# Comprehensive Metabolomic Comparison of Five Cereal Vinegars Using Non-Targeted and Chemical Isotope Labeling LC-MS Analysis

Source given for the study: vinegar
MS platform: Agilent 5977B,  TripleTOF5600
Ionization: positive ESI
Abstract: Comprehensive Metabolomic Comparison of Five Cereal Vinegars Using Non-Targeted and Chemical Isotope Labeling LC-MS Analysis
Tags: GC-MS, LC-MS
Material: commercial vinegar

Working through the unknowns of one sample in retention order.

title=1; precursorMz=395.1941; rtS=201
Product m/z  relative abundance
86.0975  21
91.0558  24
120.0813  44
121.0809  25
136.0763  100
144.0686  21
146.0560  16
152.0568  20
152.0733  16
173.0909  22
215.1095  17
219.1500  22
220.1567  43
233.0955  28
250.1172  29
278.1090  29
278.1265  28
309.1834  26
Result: By mass alone: 120.0813 C8H10N+, 86.0975 C5H12N+. Formula: undetermined. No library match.

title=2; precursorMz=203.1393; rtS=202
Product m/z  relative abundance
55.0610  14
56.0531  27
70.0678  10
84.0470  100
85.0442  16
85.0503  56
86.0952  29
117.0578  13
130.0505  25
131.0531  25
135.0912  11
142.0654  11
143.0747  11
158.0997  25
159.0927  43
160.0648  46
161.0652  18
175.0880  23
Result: Ion formula probably C9H19N2O3+. The call may need more than this one scan. Some main peaks are unassigned, so the spectrum may be mixed.

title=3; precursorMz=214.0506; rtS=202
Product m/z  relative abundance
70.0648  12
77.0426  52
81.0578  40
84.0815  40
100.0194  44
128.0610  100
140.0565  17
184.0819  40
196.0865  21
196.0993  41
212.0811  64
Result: Formula: undetermined. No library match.

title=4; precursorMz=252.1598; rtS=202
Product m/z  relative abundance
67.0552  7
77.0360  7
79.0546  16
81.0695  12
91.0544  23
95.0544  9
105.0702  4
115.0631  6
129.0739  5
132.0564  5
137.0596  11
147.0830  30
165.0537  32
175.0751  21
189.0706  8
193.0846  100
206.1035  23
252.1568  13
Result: By mass alone: 91.0544 C7H7+, 81.0695 C6H9+, 79.0546 C6H7+, 67.0552 C5H7+. Formula: undetermined. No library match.

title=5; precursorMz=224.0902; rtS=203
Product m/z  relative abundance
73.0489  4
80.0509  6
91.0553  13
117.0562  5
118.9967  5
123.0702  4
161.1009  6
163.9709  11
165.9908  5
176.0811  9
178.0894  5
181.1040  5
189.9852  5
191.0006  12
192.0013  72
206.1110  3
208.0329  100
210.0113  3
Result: By mass alone: 80.0509 C5H6N+. Formula: undetermined. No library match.

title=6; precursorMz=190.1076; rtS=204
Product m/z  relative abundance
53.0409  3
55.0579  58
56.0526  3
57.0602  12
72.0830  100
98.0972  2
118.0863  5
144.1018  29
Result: Ion formula probably C8H16NO4+. The call may need more than this one scan. Some main peaks are unassigned, so the spectrum may be mixed.

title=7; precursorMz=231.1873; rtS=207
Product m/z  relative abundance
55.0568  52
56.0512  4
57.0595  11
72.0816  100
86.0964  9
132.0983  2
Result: By mass alone: 86.0964 C5H12N+, 72.0816 C4H10N+. Formula: undetermined. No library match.

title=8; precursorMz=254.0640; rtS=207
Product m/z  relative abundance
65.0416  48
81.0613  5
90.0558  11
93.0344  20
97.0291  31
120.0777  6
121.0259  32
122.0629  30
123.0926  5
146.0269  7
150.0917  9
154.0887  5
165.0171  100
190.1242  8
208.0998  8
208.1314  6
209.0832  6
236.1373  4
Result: By mass alone: 97.0291 C5H5O2+, 93.0344 C6H5O+, 90.0558 C3H8NO2+. Formula: undetermined. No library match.

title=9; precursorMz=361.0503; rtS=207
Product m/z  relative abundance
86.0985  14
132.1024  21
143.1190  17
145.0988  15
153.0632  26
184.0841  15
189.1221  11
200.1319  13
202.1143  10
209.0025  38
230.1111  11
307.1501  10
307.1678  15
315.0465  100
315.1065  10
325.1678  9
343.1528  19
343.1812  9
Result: Ion formula probably C18H15Cl2N2O2+.

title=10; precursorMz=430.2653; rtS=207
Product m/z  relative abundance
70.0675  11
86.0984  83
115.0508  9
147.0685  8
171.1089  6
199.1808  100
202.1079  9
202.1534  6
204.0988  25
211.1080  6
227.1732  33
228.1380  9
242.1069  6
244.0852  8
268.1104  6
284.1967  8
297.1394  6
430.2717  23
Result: Ion formula probably C19H36N5O6+. (p = 0.74).
Peaks: m/z 430.2717 precursor | m/z 284.1967 C14H26N3O3+ | m/z 228.1380 C15H18NO+ | m/z 211.1080 C10H15N2O3+ | m/z 204.0988 C7H14N3O4+ | m/z 199.1808 C11H23N2O+ | m/z 115.0508 C4H7N2O2+

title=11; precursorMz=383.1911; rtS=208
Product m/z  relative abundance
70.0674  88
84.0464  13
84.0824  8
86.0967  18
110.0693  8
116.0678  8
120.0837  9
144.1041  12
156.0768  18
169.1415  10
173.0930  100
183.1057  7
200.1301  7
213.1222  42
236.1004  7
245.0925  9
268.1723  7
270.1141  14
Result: Ion formula probably C17H27N4O6+. Another ion of the same compound would help confirm this.

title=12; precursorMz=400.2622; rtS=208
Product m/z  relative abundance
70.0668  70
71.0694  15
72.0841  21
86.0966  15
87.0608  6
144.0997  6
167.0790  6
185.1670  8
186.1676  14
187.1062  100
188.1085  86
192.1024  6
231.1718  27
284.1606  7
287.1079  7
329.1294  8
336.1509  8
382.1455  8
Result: The ion is C19H35N4O5+. The selected precursor is its M+1 isotope peak.

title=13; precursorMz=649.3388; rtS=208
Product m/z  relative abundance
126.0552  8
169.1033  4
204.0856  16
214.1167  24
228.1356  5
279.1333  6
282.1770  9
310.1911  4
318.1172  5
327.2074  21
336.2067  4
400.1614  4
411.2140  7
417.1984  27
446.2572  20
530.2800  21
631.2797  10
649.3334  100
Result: Formula: undetermined. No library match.

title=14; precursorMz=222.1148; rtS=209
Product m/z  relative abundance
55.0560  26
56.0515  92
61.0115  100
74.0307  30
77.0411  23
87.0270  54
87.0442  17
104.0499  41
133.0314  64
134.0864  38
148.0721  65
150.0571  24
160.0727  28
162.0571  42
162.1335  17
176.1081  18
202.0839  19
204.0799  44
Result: By mass alone: 104.0499 C7H6N+, 87.0442 C4H7O2+. Formula: undetermined. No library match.

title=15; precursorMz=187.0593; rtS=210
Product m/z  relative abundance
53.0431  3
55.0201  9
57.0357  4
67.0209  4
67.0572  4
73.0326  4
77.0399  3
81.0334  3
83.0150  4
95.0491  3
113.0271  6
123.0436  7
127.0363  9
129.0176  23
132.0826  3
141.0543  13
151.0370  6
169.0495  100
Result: Ion C8H11O5+, likely [M+H]+ of C8H10O5; structure open. (p = 0.89).
Peaks: m/z 169.0495 C8H9O4+ loss of H2O | m/z 141.0543 C7H9O3+ loss of CH2O2 | m/z 129.0176 C5H5O4+ loss of C3H6O | m/z 123.0436 C7H7O2+ loss of CH2O2 + H2O

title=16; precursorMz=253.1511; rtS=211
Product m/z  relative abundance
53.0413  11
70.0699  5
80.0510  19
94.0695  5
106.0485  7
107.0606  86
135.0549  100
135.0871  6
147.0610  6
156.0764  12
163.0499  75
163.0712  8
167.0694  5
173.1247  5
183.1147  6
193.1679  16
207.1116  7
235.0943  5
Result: The ion is C11H22N2NaO3+. Another ion of the same compound would help confirm this.

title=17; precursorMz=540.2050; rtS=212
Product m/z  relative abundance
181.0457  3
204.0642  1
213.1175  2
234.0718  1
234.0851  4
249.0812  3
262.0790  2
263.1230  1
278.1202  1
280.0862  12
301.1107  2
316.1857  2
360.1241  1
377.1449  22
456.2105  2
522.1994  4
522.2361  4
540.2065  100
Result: Ion formula probably C24H31N5NaO8+. (p = 0.57).
Peaks: m/z 540.2065 precursor | m/z 522.1994 C24H29N5NaO7+ loss of H2O | m/z 301.1107 C9H18N4NaO6+ | m/z 249.0812 C5H14N4NaO6+ | m/z 204.0642 C9H11NNaO3+ | m/z 181.0457 C4H9N2O6+

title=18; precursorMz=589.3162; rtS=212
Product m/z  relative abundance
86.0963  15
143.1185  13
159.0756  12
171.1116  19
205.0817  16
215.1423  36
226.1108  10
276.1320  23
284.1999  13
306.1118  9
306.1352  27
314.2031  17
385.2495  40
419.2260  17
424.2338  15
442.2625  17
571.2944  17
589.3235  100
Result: By mass alone: 86.0963 C5H12N+. Formula: undetermined. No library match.

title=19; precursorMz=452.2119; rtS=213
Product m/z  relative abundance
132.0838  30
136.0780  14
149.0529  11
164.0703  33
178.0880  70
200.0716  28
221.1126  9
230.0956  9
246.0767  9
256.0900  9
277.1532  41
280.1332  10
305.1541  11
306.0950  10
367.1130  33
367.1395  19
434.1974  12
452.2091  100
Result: Formula: undetermined. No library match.

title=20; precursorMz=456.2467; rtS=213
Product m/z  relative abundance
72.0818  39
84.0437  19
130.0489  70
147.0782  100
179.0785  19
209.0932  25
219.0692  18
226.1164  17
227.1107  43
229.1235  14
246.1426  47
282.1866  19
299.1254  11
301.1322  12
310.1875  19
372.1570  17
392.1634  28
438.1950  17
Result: By mass alone: 72.0818 C4H10N+. Formula: undetermined. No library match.

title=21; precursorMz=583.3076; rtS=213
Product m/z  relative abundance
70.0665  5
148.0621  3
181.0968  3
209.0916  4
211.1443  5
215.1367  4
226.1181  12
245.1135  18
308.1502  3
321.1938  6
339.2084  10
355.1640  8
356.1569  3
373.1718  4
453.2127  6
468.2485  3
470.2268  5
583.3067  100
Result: Ion formula probably C26H43N6O9+. (p = 0.56).
Ranked candidates for C26H42N6O9 [M+H]+: CCC(C)C(NC(=O)C(CCC(=O)O)NC(=O)C(CCC(N)=O)NC(=O)C1CCCN1)C(=O)N1CCCC1C(=O)O (in silico): 10% | CCC(C)C(NC(=O)C1CCCN1C(=O)C1CCCN1C(=O)C(C)N)C(=O)NC(CCC(=O)O)C(=O)NCC(=O)O: 3% | not listed: 87%
Peaks: m/z 583.3067 precursor | m/z 468.2485 C21H34N5O7+ | m/z 373.1718 C15H25N4O7+ | m/z 356.1569 C14H22N5O6+ | m/z 339.2084 C21H27N2O2+ | m/z 211.1443 C11H19N2O2+ | m/z 181.0968 C9H13N2O2+ | m/z 148.0621 C6H6N5+

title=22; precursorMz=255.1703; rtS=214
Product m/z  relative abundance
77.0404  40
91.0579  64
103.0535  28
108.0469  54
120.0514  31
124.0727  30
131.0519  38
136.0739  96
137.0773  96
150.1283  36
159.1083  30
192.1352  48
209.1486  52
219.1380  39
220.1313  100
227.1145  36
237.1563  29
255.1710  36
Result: By mass alone: 150.1283 C10H16N+. Formula: undetermined. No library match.

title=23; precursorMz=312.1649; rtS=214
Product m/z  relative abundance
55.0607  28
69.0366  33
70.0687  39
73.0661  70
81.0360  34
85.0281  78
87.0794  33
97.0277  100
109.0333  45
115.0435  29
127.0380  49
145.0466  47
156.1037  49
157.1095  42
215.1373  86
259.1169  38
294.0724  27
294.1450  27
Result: Ion formula probably C12H26NO8+.

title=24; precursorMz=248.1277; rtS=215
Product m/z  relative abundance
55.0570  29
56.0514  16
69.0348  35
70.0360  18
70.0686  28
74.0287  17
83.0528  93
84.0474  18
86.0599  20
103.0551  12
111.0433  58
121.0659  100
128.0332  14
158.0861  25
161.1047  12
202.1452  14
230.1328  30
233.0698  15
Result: Ion C14H18NO3+, likely [M+H]+ of C14H17NO3; structure open. Some main peaks are unassigned, so the spectrum may be mixed.

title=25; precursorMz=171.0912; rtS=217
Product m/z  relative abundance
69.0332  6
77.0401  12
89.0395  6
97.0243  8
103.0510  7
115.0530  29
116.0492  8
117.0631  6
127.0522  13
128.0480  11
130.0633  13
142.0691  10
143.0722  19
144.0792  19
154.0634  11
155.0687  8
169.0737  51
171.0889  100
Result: By mass alone: 116.0492 C8H6N+, 89.0395 C7H5+. Formula: undetermined. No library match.
